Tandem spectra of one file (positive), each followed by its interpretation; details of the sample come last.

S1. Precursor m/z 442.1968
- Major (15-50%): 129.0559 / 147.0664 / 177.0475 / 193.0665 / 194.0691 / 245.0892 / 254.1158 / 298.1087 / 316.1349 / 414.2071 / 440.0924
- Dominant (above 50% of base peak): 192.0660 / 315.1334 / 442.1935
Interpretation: Fragments with one fitting formula: 147.0664 C7H7N4+. It comes off at 1.7 min.

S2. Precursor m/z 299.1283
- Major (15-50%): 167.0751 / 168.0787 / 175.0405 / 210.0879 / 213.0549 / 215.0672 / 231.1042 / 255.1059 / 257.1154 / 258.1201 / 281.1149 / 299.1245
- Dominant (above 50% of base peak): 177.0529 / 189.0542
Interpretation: Ion formula probably C18H19O4+. A better scan would help confirm this. It comes off at 5.2 min.

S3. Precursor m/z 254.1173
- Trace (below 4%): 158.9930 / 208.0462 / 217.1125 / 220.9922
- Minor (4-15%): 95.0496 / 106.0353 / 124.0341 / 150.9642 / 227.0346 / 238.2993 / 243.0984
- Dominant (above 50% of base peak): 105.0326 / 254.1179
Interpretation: Fragments with one fitting formula: 105.0326 C7H5O+. Often a marker: 105.0326 (benzoyl); isomers are possible. Ranked ion formulas (unconfirmed): C16H16NO2+ (score 0.13, explains 25%). It comes off at 5.3 min.

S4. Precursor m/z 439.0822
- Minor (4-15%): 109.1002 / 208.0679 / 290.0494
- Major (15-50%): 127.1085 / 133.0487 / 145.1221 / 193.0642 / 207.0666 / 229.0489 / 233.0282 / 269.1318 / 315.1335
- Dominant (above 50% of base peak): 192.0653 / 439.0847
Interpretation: Fragments with one fitting formula: 145.1221 C8H17O2+. It comes off at 1.7 min.

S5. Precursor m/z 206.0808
- Trace (below 4%): 119.0500 / 121.0287 / 130.0288 / 151.8383 / 163.0619
- Minor (4-15%): 192.0590
- Dominant (above 50% of base peak): 191.0569 [C10H9NO3+•] / 206.0798 [C11H12NO3+ precursor]
Interpretation: Ion formula probably C11H12NO3+. Another ion of the same compound would help confirm this. It comes off at 2.8 min.

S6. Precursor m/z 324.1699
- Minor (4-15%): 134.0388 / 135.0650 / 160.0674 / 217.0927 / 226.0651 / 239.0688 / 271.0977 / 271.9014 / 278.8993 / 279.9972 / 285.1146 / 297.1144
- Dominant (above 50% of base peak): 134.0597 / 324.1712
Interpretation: Ranked ion formulas (unconfirmed): C19H22N3O2+ (score 0.12, explains 24%). It comes off at 3.6 min.

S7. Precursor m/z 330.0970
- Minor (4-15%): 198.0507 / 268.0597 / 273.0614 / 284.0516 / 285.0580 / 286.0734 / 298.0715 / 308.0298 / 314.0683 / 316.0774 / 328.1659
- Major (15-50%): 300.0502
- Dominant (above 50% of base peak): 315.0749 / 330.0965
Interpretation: Ion formula C17H16NO6+; adduct and structure open. A better scan would help confirm this. It comes off at 3.3 min.

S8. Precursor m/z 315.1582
- Minor (4-15%): 121.0992 / 123.1147 / 147.0421 / 149.0590 [C9H9O2+] / 176.0407 / 241.0848 [C15H13O3+ (loss of C4H10O)] / 255.1006 [C16H15O3+ (loss of C3H8O)] / 294.1042 / 295.1310 / 298.1504
- Major (15-50%): 282.0931 / 297.1477 [C19H21O3+ (loss of H2O)] / 315.1610 [C19H23O4+ precursor]
- Dominant (above 50% of base peak): 175.0385 [C10H7O3+]
Interpretation: C19H23O4+; most likely C19H22O4 as [M+H]+. No structure assigned. Likely class: Coumarins and derivatives. It comes off at 4.8 min.

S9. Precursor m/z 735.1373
- Minor (4-15%): 146.0927 / 169.0235 / 177.0499 / 267.3110 / 287.0615 / 349.0868 [C15H18NaO8+] / 353.0344 / 379.0027 / 380.0614 / 383.1082 [C19H20NaO7+] / 416.0791
- Major (15-50%): 147.0430 [C9H7O2+] / 233.0270
- Dominant (above 50% of base peak): 379.0631
Interpretation: Ion formula probably C30H32NaO20+. Another ion of the same compound would help confirm this. It comes off at 1.4 min.

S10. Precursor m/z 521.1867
- Minor (4-15%): 119.0484 [C8H7O+] / 193.0439 / 207.0290 / 208.0686 / 224.1028 / 241.1052 [C12H17O5+] / 367.1444 / 519.1686
- Major (15-50%): 121.0269 / 175.0386 [C10H7O3+] / 369.1181 / 385.1494
- Dominant (above 50% of base peak): 207.0644 [C11H11O4+] / 223.0954 [C12H15O4+]
Interpretation: Ion formula probably C22H33O14+. A better scan would help confirm this. It comes off at 1.9 min.
Structure candidates for C22H32O14 [M+H]+, most likely first: 13% COc1cc(C=CC(=O)OCC2OC(OCC(O)C(O)C(O)CO)C(O)C(O)C2O)cc(OC)c1O (in silico) | 87% something else

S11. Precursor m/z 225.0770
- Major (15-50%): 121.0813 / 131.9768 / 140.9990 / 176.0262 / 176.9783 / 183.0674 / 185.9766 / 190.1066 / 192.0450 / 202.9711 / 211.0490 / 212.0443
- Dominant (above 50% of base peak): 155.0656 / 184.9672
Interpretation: Losses from the precursor: C2H2O to 183.0674. It comes off at 1.3 min.

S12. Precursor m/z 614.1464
- Minor (4-15%): 147.0429 [C9H7O2+] / 249.0356 / 257.0877 [C11H15NO6+•]
- Major (15-50%): 107.9903 / 130.0498 [C5H8NO3+] / 175.0419 [C7H11O3S+] / 177.0315 [C5H9N2O3S+] / 211.0210 [C13H7OS+] / 265.0369 [C9H13O7S+] / 289.0534 [C11H13O9+] / 340.0616 / 410.1066
- Dominant (above 50% of base peak): 205.0493 [C11H9O4+] / 614.1471 [C25H32N3O11S2+ precursor]
Interpretation: Ion formula probably C25H32N3O11S2+. It comes off at 2.2 min.

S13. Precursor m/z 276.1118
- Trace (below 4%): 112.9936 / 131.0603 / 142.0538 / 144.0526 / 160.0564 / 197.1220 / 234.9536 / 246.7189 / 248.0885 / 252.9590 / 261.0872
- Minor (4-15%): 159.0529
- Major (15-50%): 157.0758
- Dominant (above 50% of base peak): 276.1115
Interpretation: Fragments with one fitting formula: 157.0758 C10H9N2+, 131.0603 C8H7N2+. It comes off at 3.7 min.

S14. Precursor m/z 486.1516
- Trace (below 4%): 243.0845
- Minor (4-15%): 203.0701 [C12H11O3+] / 268.0636
- Major (15-50%): 242.0771 [C12H13NNaO3+] / 245.0797 [C14H13O4+]
- Dominant (above 50% of base peak): 267.0622 [C14H12NaO4+]
Interpretation: Ion formula probably C26H25NNaO7+. It comes off at 3.8 min.

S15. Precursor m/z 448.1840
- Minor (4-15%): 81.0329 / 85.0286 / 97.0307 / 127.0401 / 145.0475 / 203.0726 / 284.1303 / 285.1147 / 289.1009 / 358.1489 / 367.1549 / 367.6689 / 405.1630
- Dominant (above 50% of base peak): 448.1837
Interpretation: Fragments with one fitting formula: 81.0329 C5H5O+. It comes off at 3.5 min.

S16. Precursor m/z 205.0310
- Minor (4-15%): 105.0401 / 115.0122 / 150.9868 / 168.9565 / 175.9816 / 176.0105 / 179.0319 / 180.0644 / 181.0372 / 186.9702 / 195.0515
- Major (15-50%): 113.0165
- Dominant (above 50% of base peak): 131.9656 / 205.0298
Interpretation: Unknown. It comes off at 1.1 min.

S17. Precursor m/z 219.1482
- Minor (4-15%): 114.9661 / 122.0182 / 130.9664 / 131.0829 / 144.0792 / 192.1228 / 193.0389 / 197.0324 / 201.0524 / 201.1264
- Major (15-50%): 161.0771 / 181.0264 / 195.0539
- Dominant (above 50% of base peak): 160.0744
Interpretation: Ion formula C13H19N2O+; adduct and structure open. A better scan would help confirm this. Some main peaks are unassigned, so the spectrum may be mixed. It comes off at 0.9 min.

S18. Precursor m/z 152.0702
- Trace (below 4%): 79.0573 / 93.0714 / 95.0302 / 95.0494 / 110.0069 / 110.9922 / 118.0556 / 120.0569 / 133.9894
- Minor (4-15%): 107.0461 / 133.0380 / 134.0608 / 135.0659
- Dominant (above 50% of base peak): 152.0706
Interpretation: Ion formula C8H10NO2+; adduct and structure open. It comes off at 5.6 min.

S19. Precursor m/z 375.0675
- Trace (below 4%): 139.0336 / 183.0237 / 189.0102 / 228.9823 / 328.1569 / 353.1465
- Minor (4-15%): 119.0485 [C8H7O+] / 148.0464 / 211.0217 / 230.0370
- Major (15-50%): 147.0430 [C9H7O2+] / 169.0241
- Dominant (above 50% of base peak): 229.0307 [C7H10NaO7+] / 375.0671 [C16H16NaO9+ precursor]
Interpretation: C16H16NaO9+; most likely C16H16O9 as [M+Na]+. No structure assigned. A better scan would help confirm this. It comes off at 2.9 min.
Structure candidates for C16H16O9 [M+Na]+, most likely first: 16% COC(=O)CC(C(=O)O)C(OC(=O)C=Cc1ccc(O)cc1)C(=O)O | 6% COC(=O)C(CC(=O)O)C(OC(=O)C=Cc1ccc(O)cc1)C(=O)O (in silico) | 78% something else

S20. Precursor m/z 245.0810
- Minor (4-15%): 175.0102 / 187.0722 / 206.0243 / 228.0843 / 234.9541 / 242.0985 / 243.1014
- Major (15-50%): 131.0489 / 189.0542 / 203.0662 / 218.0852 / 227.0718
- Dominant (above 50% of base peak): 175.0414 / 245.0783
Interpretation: Ion formula C14H13O4+; adduct and structure open. A better scan would help confirm this. It comes off at 2.6 min.

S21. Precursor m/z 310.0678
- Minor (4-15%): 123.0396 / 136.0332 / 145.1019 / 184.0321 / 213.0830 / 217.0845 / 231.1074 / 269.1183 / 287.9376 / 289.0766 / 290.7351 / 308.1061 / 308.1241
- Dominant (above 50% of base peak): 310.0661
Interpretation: Ion formula probably C15H13NNaO5+. Another ion of the same compound would help confirm this. It comes off at 4.2 min.

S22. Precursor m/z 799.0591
- Minor (4-15%): 81.0315 / 206.0809 / 220.0334 / 235.0228 [C11H7O6+] / 273.0016 / 300.9961 / 338.0207 / 463.0547
- Major (15-50%): 217.0149 / 245.0094 / 275.0184 [C13H7O7+] / 319.0067
- Dominant (above 50% of base peak): 337.0186 [C14H9O10+] / 799.0621 [C34H23O23+ precursor]
Interpretation: Ion formula probably C34H23O23+. Likely class: Tannins. It comes off at 2.3 min.

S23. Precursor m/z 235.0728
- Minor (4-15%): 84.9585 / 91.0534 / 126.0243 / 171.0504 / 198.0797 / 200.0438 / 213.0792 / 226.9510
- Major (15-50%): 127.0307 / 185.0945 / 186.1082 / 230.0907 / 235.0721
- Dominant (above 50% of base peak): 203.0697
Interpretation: Fragments with one fitting formula: 91.0534 C7H7+. It comes off at 2.2 min.

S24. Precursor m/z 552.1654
- Minor (4-15%): 179.0468 / 187.0394 [C6H9N3O2S+•] / 204.0704 / 225.1098 [C10H15N3O3+•] / 308.0981 [C14H16N2O6+•]
- Major (15-50%): 175.0382 [C10H7O3+] / 224.1041 [C12H16O4+•] / 245.0812 [C9H15N3O3S+•] / 423.1200 [C19H23N2O7S+] / 477.1335 / 511.1949 / 512.1977
- Dominant (above 50% of base peak): 203.0691 [C12H11O3+] / 552.1610 [C24H30N3O10S+ precursor]
Interpretation: C24H30N3O10S+; most likely C24H29N3O10S as [M+H]+. No structure assigned. A better scan would help confirm this. It comes off at 2.6 min.
Structure candidates for C24H29N3O10S [M+H]+, most likely first: 12% CC1(C)Oc2ccc3ccc(=O)oc3c2C(SCC(NC(=O)CCC(N)C(=O)O)C(=O)NCC(=O)O)C1O (in silico) | 88% something else

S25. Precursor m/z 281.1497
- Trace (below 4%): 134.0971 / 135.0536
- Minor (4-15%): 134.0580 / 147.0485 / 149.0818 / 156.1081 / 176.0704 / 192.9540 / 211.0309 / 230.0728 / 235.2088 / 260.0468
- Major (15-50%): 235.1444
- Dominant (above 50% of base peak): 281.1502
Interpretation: Losses from the precursor: CH2O2 to 235.1444. Fragments with one fitting formula: 149.0818 C7H9N4+. It comes off at 1.2 min.

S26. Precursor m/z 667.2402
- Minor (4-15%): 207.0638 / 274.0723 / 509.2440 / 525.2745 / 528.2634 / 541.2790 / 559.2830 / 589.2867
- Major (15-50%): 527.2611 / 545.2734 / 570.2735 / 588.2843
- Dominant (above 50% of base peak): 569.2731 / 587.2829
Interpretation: Ion formula probably C30H44NaO13S+. Another ion of the same compound would help confirm this. It comes off at 3.2 min.

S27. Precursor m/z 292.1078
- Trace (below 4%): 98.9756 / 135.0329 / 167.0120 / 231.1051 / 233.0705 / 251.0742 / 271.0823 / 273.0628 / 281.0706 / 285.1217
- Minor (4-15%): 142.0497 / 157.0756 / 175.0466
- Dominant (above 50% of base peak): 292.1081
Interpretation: Fragments with one fitting formula: 157.0756 C10H9N2+. It comes off at 3.0 min.

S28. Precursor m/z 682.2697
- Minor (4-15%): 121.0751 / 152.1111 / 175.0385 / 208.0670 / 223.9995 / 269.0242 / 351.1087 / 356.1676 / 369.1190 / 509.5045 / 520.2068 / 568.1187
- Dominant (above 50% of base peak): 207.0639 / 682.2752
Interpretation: Fragments with one fitting formula: 121.0751 C7H9N2+. It comes off at 1.8 min.

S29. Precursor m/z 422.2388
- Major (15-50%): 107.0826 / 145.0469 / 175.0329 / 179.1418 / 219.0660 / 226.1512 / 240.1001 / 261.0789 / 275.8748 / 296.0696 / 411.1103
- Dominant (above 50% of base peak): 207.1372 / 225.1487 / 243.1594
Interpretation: Ion formula probably C19H36NO9+. A better scan would help confirm this. It comes off at 2.3 min.

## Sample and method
Organism or sample type: Citrus sinensis
Instrument: maXis 4G
Preparation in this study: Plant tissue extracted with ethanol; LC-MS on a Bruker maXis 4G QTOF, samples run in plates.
Sample metadata: material: Roots; genotype: rootstock: 897 (Cleo x Flying Dragon Trifoliate); strain: Ruby Red; health: Survivor; hlb disease rating: 2.5
Dataset: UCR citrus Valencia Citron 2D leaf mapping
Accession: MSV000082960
